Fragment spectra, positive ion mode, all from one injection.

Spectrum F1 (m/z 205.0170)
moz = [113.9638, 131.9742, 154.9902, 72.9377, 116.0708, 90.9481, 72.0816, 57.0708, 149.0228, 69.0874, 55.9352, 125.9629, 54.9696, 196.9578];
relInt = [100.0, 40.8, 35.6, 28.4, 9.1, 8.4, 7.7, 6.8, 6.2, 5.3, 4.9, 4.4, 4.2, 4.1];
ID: Likely inorganic or metal-containing ion. Observed at 766 s.

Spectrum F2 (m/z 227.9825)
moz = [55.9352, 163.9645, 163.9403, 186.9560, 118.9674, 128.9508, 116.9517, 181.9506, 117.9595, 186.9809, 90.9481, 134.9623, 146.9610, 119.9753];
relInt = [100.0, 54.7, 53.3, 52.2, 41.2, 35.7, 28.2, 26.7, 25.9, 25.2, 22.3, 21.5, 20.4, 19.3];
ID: Likely inorganic or metal-containing ion. Observed at 769 s.

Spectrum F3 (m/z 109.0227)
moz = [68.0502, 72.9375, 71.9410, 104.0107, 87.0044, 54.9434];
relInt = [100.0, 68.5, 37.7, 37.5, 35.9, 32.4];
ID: Likely inorganic or metal-containing ion. This scan alone may not settle the call. Observed at 771 s.

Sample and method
Organism or sample type: Mus musculus domesticus
MS platform: Q Exactive
Material: serum
Data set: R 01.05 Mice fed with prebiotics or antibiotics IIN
Keywords: Mice serum, antibiotics, prebiotics
Accession: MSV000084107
